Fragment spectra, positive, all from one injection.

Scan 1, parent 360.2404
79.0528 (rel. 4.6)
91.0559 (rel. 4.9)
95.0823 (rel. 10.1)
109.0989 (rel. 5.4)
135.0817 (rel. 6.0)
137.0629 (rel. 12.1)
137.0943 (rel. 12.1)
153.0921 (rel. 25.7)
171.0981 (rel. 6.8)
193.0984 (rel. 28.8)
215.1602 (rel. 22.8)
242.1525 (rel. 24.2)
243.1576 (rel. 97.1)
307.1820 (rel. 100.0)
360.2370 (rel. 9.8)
Small ions: 153.0921 C9H13O2+, 135.0817 C9H11O+. No formula scored well. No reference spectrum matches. Eluted at 22.2 min.

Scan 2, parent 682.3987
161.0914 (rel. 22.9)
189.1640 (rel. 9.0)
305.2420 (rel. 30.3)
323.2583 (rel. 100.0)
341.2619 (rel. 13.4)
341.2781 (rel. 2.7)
C32H60NO14+; most likely C32H56O14 as [M+NH4]+. No structure assigned. Confidence 0.75. Eluted at 22.3 min.
Peak formulas, by exact mass: 189.1640: C14H21+ | 323.2583: C20H35O3+

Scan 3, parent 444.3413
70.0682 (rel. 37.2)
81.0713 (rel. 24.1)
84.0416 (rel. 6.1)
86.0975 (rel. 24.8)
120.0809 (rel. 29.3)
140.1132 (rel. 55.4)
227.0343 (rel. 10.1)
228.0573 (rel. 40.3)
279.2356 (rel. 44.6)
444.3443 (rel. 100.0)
Small ions: 120.0809 C8H10N+, 86.0975 C5H12N+. Commonly read as 120.0809 (phenylalanine immonium), 86.0975 (leucine or isoleucine immonium), though other structures fit. No formula scored well. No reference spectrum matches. Eluted at 22.4 min.

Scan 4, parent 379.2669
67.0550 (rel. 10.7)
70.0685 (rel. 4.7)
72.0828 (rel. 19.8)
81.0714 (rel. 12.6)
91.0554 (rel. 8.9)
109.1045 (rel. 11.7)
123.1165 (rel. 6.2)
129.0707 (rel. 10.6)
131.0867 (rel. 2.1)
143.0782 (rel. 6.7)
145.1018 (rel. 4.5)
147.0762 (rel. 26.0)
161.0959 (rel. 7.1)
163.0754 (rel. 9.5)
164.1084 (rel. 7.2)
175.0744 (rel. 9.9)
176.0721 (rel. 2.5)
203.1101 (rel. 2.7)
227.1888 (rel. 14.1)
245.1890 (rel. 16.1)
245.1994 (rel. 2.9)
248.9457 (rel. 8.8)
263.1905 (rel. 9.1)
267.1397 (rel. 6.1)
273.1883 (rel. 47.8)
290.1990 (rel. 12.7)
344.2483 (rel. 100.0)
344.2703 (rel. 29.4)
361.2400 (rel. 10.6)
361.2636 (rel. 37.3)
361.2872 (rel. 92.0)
Small ions: 147.0762 C5H11N2O3+, 129.0707 C10H9+, 123.1165 C9H15+, 91.0554 C7H7+, 67.0550 C5H7+. No formula scored well. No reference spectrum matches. Eluted at 22.4 min.

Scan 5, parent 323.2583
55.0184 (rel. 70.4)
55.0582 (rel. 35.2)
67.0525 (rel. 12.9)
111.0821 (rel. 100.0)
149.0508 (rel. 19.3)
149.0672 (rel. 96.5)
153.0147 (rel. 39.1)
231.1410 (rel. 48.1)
Best ion formula, uncertain: C20H35O3+. Eluted at 22.0 min.

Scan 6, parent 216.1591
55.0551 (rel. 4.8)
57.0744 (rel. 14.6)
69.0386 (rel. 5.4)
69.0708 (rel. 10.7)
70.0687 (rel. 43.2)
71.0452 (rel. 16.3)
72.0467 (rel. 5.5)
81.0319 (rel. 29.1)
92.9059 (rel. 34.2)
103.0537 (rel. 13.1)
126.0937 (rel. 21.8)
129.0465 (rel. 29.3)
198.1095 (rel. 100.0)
Best ion formula, uncertain: C11H22NO3+. Much of the strong signal is not assigned to this ion. Eluted at 22.2 min.

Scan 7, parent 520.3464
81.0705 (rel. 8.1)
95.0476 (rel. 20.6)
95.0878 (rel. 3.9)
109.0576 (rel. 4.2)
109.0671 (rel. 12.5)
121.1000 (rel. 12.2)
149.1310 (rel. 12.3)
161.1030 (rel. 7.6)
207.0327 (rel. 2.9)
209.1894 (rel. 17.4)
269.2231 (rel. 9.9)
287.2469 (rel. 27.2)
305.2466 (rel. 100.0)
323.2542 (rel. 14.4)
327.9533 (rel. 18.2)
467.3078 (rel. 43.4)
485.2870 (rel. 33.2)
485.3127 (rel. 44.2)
Neutral losses: H2O + NH3 to 485.3127. Small ions: 81.0705 C6H9+. No formula scored well. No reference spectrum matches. Eluted at 22.0 min.

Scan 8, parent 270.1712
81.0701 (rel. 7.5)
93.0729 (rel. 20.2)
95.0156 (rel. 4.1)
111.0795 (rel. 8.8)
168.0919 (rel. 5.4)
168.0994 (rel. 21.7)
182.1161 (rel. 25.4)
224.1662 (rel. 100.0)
Neutral losses: CH2O2 to 224.1662. Small ions: 81.0701 C6H9+. Candidate ion formulas, none certain: C14H24NO4+ (46% of fragment height). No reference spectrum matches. Eluted at 22.1 min.

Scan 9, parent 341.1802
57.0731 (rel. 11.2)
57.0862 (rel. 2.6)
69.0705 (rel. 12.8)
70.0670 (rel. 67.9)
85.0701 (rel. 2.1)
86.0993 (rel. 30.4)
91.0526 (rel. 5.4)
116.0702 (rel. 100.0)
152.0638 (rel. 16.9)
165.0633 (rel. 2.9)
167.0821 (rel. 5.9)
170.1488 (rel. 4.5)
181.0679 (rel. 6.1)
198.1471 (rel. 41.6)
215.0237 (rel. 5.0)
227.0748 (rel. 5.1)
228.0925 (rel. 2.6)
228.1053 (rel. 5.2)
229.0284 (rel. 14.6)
Small ions: 116.0702 C5H10NO2+, 69.0705 C5H9+. No formula scored well. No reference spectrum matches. Eluted at 22.3 min.

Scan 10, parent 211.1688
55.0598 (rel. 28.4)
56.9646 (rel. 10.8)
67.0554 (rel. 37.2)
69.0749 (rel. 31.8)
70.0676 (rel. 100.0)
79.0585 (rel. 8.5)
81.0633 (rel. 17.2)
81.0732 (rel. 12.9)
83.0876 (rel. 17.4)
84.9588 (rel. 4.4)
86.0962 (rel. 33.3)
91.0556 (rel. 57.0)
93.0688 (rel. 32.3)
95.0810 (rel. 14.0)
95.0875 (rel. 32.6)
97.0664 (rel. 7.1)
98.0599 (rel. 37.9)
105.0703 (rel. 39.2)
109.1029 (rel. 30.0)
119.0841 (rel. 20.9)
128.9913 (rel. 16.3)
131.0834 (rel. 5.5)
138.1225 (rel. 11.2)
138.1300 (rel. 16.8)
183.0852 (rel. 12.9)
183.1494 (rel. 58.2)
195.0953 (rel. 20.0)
Small ions: 67.0554 C5H7+. No formula scored well. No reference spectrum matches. Eluted at 21.8 min.

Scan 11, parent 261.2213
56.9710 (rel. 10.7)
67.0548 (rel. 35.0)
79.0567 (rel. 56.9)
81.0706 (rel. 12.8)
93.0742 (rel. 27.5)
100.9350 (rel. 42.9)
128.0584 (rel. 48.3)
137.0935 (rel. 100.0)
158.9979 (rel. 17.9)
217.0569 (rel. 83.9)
Small ions: 81.0706 C6H9+, 67.0548 C5H7+. No formula scored well. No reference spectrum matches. Eluted at 21.9 min.

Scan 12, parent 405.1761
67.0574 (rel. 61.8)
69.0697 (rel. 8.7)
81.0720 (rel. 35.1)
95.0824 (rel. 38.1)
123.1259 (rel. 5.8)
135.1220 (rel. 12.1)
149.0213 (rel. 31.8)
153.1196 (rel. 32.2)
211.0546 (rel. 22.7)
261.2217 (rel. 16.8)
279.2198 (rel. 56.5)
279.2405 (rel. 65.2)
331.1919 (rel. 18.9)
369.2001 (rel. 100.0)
Neutral losses: HCl to 369.2001, C12H20O10 to 81.0720. Small ions: 69.0697 C5H9+. No formula scored well. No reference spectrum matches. Eluted at 22.3 min.

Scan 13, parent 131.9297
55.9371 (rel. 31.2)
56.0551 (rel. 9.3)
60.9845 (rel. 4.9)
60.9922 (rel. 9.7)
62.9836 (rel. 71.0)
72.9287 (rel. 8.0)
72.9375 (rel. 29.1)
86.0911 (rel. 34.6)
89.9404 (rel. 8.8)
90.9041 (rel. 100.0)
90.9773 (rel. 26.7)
Likely inorganic or metal-containing ion. Confidence 0.80. Eluted at 22.1 min.

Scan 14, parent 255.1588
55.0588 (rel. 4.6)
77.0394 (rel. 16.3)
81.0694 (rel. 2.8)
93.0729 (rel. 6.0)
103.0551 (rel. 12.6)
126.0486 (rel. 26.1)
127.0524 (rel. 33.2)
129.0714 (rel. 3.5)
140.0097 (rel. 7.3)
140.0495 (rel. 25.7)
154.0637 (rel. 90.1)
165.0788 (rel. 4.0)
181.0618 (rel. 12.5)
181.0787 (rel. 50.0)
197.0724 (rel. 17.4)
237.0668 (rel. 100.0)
Small ions: 77.0394 C6H5+. No formula scored well. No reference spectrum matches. Eluted at 22.1 min.

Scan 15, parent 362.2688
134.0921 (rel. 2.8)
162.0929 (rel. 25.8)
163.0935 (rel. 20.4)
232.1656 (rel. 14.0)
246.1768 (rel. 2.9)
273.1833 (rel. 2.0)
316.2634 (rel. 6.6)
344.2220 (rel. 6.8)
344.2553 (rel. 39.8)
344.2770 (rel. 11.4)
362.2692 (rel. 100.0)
Best ion formula, uncertain: C22H36NO3+. This ion alone may not settle the call. Eluted at 22.2 min.

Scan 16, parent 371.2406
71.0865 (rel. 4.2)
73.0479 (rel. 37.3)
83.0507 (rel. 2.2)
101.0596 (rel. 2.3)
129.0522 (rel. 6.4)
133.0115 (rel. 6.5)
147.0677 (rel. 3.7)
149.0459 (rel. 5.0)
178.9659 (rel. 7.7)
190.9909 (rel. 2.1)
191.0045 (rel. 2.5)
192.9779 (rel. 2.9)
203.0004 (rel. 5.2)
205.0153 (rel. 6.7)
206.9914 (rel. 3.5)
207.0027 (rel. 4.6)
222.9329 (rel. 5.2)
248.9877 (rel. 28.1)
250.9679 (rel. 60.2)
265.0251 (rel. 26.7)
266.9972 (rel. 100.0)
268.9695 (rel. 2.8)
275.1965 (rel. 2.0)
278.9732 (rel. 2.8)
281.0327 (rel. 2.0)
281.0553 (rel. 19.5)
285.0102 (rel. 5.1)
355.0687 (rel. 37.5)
Likely siloxane background ion. Confidence 0.95. Eluted at 22.4 min.

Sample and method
Source given for the study: vinegar
Mass spectrometer: Agilent 5977B,  TripleTOF5600
Material: commercial vinegar
Data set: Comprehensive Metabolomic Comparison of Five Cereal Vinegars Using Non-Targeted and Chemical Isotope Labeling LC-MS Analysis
